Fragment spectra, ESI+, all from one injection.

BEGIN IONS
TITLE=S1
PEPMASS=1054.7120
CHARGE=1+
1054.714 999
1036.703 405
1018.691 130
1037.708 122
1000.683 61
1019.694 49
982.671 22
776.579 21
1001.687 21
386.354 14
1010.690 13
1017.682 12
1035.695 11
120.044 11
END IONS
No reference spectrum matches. No formula scored well. Losses from the precursor: H2O to 1036.703, 2 H2O to 1018.691, 3 H2O to 1000.683. Retention 5.6 min.

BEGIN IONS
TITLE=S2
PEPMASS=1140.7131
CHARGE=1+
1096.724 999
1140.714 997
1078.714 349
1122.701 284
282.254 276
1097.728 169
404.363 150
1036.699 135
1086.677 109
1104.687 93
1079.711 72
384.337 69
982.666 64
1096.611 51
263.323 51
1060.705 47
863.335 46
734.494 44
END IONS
Ion formula probably C64H102NO16+. A better scan would help confirm this. Retention 5.5 min.

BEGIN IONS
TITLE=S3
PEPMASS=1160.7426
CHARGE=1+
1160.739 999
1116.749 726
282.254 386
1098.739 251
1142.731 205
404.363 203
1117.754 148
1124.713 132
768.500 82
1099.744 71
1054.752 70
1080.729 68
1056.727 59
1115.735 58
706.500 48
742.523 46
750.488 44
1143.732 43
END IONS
Ion formula probably C59H106N3O19+. This ion alone may not settle the call. Retention 5.4 min.
Peaks: 282.254 = C16H32N3O+; 404.363 = C25H46N3O+; 706.500 = C39H68N3O8+; 750.488 = C40H68N3O10+; 768.500 = C40H70N3O11+; 1054.752 = C57H104N3O14+ (loss of C2H2O5); 1080.729 = C58H102N3O15+ (loss of CH4O4); 1098.739 = C58H104N3O16+ (loss of CH2O3); 1116.749 = C58H106N3O17+ (loss of CO2); 1142.731 = C59H104N3O18+ (loss of H2O); 1160.739 = C59H106N3O19+ precursor

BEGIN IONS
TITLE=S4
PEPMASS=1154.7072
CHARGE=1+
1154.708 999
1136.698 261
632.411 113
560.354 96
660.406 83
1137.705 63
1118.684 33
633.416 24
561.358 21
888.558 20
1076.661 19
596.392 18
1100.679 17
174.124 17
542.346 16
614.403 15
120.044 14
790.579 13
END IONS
Ion formula probably C63H100N3O16+. Retention 5.6 min.
Peaks: 120.044 = C7H6NO+; 174.124 = C7H16N3O2+; 660.406 = C32H58N3O11+; 888.558 = C48H78N3O12+; 1076.661 = C57H94N3O16+ (loss of C6H6); 1100.679 = C63H94N3O13+ (loss of 3 H2O); 1118.684 = C63H96N3O14+ (loss of 2 H2O); 1136.698 = C63H98N3O15+ (loss of H2O); 1137.705 = C63H99N3O15+•; 1154.708 = C63H100N3O16+ precursor

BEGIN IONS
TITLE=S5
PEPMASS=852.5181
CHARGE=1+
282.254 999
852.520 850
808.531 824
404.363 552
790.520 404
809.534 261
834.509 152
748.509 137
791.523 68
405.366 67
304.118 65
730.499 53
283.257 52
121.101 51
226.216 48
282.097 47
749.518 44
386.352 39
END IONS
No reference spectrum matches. No formula scored well. Losses from the precursor: H2O to 834.509. Fragments with one fitting formula: 121.101 C9H13+. Retention 5.6 min.

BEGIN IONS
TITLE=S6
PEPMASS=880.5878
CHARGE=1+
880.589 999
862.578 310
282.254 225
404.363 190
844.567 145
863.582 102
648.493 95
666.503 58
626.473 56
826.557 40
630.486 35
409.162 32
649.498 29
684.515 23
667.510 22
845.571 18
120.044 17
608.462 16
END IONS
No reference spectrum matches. No formula scored well. Losses from the precursor: H2O to 862.578, 2 H2O to 844.567, 3 H2O to 826.557. Retention 5.6 min.

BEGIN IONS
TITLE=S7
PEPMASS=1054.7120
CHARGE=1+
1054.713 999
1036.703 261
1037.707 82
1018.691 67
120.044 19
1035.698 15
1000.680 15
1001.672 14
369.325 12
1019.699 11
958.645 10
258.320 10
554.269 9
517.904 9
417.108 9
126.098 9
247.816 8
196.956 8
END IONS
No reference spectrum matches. No formula scored well. Losses from the precursor: H2O to 1036.703, 2 H2O to 1018.691. Retention 5.6 min.

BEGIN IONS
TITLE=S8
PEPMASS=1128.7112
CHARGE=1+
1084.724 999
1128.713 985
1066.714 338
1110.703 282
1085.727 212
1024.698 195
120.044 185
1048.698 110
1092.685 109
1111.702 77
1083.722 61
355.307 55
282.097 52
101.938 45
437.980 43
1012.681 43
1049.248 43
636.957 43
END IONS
Ion formula probably C58H102N3O18+. Retention 5.4 min.
Peaks: 120.044 = C7H6NO+; 282.097 = C13H16NO6+; 437.980 = C12H8NO17+; 1012.681 = C57H94N3O12+ (loss of CH8O6); 1048.698 = C54H100N2O17+•; 1066.714 = C57H100N3O15+ (loss of CH2O3); 1084.724 = C57H102N3O16+ (loss of CO2); 1110.703 = C58H100N3O17+ (loss of H2O); 1128.713 = C58H102N3O18+ precursor

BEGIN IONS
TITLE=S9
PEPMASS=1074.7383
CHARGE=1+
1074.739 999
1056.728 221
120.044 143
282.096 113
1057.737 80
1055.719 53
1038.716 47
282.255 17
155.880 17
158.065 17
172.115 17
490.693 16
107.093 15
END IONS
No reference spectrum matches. No formula scored well. Losses from the precursor: H2O to 1056.728, 2 H2O to 1038.716. Retention 5.7 min.

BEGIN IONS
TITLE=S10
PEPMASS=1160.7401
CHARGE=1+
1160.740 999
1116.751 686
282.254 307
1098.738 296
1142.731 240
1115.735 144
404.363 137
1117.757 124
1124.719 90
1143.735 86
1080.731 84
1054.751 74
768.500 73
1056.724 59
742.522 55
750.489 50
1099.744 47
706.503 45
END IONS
Ion formula probably C59H106N3O19+. This ion alone may not settle the call. Retention 5.4 min.
Peaks: 282.254 = C16H32N3O+; 404.363 = C25H46N3O+; 750.489 = C40H68N3O10+; 768.500 = C40H70N3O11+; 1054.751 = C57H104N3O14+ (loss of C2H2O5); 1080.731 = C58H102N3O15+ (loss of CH4O4); 1098.738 = C58H104N3O16+ (loss of CH2O3); 1116.751 = C58H106N3O17+ (loss of CO2); 1124.719 = C59H102N3O17+ (loss of 2 H2O); 1142.731 = C59H104N3O18+ (loss of H2O); 1160.740 = C59H106N3O19+ precursor

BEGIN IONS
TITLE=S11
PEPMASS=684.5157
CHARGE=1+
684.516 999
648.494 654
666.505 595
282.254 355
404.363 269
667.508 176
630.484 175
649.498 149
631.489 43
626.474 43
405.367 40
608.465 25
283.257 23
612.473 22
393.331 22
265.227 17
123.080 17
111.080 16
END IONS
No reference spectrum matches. Ranked ion formulas (unconfirmed): C37H70N3O8+ 0.41. Losses from the precursor: H2O to 666.505, 2 H2O to 648.494, 3 H2O to 630.484. Retention 5.3 min.

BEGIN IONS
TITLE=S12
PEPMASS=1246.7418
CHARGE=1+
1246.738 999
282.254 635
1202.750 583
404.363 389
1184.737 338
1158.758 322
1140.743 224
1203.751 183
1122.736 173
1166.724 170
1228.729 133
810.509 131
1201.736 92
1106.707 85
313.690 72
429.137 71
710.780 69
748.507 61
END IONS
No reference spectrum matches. No formula scored well. Losses from the precursor: H2O to 1228.729, CO2 to 1202.750. Retention 5.5 min.

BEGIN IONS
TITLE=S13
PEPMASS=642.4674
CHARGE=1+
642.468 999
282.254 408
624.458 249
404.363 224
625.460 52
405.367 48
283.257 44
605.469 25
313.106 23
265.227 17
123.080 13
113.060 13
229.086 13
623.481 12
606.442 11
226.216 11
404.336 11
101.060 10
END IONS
Ion formula probably C34H64N3O8+. Retention 5.3 min.
Peaks: 265.227 = C16H29N2O+; 282.254 = C16H32N3O+; 313.106 = C18H17O5+; 404.363 = C25H46N3O+; 624.458 = C34H62N3O7+ (loss of H2O); 642.468 = C34H64N3O8+ precursor

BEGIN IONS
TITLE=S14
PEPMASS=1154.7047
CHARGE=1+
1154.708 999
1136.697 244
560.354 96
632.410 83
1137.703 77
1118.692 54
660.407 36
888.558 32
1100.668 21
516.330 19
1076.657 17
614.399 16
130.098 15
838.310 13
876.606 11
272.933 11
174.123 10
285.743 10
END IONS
Ion formula probably C63H100N3O16+. Retention 5.6 min.
Peaks: 130.098 = C5H12N3O+; 174.123 = C7H16N3O2+; 516.330 = C30H46NO6+; 1136.697 = C63H98N3O15+ (loss of H2O); 1154.708 = C63H100N3O16+ precursor

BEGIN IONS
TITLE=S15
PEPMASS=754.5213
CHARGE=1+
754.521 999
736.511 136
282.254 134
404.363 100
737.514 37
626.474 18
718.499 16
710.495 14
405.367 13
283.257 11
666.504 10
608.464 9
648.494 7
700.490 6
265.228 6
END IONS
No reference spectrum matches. Ranked ion formulas (unconfirmed): C40H72N3O10+ 0.31. Losses from the precursor: H2O to 736.511, 2 H2O to 718.499. Retention 5.4 min.

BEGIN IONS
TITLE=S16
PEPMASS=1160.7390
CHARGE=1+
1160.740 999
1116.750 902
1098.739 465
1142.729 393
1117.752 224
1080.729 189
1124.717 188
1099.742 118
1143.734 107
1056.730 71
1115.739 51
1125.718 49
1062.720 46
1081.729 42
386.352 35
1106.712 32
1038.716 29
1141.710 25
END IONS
Ion formula probably C59H106N3O19+. This ion alone may not settle the call. Retention 5.7 min.
Peaks: 1056.730 = C56H102N3O15+ (loss of C3H4O4); 1062.720 = C58H100N3O14+ (loss of CH6O5); 1080.729 = C58H102N3O15+ (loss of CH4O4); 1098.739 = C58H104N3O16+ (loss of CH2O3); 1116.750 = C58H106N3O17+ (loss of CO2); 1124.717 = C59H102N3O17+ (loss of 2 H2O); 1142.729 = C59H104N3O18+ (loss of H2O); 1160.740 = C59H106N3O19+ precursor

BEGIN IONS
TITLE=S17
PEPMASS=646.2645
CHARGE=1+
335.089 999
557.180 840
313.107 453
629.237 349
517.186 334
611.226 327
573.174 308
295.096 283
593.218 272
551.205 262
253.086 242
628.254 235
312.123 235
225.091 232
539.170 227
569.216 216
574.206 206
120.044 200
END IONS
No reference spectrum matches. No formula scored well. Losses from the precursor: NH3 to 629.237, H2O to 628.254. Retention 5.3 min.

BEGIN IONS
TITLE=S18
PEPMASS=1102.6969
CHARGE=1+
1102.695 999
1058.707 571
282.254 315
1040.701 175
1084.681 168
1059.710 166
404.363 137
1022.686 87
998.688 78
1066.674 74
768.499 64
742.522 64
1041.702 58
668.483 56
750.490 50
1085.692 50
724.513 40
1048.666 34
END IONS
Likely formula C56H99N3O18 ([M+H]+, ion C56H100N3O18+). Retention 5.5 min.
Peaks: 282.254 = C16H32N3O+; 404.363 = C25H46N3O+; 668.483 = C36H66N3O8+; 750.490 = C40H68N3O10+; 768.499 = C40H70N3O11+; 998.688 = C53H96N3O14+ (loss of C3H4O4); 1022.686 = C55H96N3O14+ (loss of CH4O4); 1040.701 = C55H98N3O15+ (loss of CH2O3); 1048.666 = C56H94N3O15+ (loss of 3 H2O); 1058.707 = C55H100N3O16+ (loss of CO2); 1102.695 = C56H100N3O18+ precursor

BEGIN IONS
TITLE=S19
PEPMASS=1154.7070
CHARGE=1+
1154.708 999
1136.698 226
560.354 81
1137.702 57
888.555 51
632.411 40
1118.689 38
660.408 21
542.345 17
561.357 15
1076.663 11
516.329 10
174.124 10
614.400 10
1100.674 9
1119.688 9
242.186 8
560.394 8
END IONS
Ion formula probably C63H100N3O16+. Retention 5.5 min.
Peaks: 174.124 = C7H16N3O2+; 1076.663 = C57H94N3O16+ (loss of C6H6); 1118.689 = C63H96N3O14+ (loss of 2 H2O); 1136.698 = C63H98N3O15+ (loss of H2O); 1154.708 = C63H100N3O16+ precursor

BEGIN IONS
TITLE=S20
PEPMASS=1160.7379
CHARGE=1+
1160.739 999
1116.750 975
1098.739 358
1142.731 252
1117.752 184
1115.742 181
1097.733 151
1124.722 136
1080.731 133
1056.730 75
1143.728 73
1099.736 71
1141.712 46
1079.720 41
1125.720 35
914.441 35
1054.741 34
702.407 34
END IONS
Ion formula probably C59H106N3O19+. This ion alone may not settle the call. Retention 5.6 min.
Peaks: 1056.730 = C56H102N3O15+ (loss of C3H4O4); 1079.720 = C55H103N2O18+ (loss of C4H3NO); 1080.731 = C58H102N3O15+ (loss of CH4O4); 1098.739 = C58H104N3O16+ (loss of CH2O3); 1115.742 = C58H105N3O17+•; 1116.750 = C58H106N3O17+ (loss of CO2); 1124.722 = C59H102N3O17+ (loss of 2 H2O); 1142.731 = C59H104N3O18+ (loss of H2O); 1160.739 = C59H106N3O19+ precursor

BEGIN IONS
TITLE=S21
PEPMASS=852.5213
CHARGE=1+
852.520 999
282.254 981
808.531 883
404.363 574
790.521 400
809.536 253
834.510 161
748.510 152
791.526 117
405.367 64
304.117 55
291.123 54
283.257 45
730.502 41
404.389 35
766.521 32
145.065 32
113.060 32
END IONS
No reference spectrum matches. No formula scored well. Losses from the precursor: H2O to 834.510, CO2 to 808.531. Retention 5.6 min.

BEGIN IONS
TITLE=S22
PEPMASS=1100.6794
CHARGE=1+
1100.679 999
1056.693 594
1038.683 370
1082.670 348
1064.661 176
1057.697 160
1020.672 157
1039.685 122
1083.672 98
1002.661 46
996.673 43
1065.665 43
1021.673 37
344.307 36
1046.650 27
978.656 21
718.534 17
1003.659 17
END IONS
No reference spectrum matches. No formula scored well. Losses from the precursor: H2O to 1082.670, 2 H2O to 1064.661. Retention 5.6 min.

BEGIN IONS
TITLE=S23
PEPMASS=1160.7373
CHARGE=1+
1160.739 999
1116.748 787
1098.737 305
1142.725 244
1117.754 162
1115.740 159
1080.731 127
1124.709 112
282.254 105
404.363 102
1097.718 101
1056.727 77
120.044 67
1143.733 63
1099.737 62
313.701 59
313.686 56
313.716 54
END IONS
Ion formula probably C59H106N3O19+. This ion alone may not settle the call. Retention 5.5 min.
Peaks: 120.044 = C7H6NO+; 282.254 = C16H32N3O+; 404.363 = C25H46N3O+; 1080.731 = C58H102N3O15+ (loss of CH4O4); 1115.740 = C58H105N3O17+•; 1116.748 = C58H106N3O17+ (loss of CO2); 1160.739 = C59H106N3O19+ precursor

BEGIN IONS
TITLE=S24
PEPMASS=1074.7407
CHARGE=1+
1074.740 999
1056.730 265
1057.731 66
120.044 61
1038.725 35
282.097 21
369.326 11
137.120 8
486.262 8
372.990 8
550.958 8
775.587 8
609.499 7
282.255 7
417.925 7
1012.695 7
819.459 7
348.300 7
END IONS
Ion formula probably C56H104N3O16+. This ion alone may not settle the call. Retention 5.6 min.
Peaks: 120.044 = C7H6NO+; 282.097 = C13H16NO6+; 369.326 = C25H41N2+; 1056.730 = C56H102N3O15+ (loss of H2O); 1074.740 = C56H104N3O16+ precursor

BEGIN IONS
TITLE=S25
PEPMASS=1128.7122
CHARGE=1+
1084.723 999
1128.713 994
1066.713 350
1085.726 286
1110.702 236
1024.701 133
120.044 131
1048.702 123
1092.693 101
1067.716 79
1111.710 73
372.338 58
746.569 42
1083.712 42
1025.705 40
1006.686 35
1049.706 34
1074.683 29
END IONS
Ion formula probably C58H102N3O18+. Retention 5.6 min.
Peaks: 120.044 = C7H6NO+; 372.338 = C24H42N3+; 746.569 = C43H76N3O7+; 1024.701 = C55H98N3O14+ (loss of C3H4O4); 1048.702 = C57H98N3O14+ (loss of CH4O4); 1066.713 = C57H100N3O15+ (loss of CH2O3); 1084.723 = C57H102N3O16+ (loss of CO2); 1092.693 = C58H98N3O16+ (loss of 2 H2O); 1110.702 = C58H100N3O17+ (loss of H2O); 1128.713 = C58H102N3O18+ precursor

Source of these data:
Acquired on: Q Exactive
Sample metadata: method: C18 reversed phase, positive mode DDA, Q Exactive; run type: pooled QC
Dataset: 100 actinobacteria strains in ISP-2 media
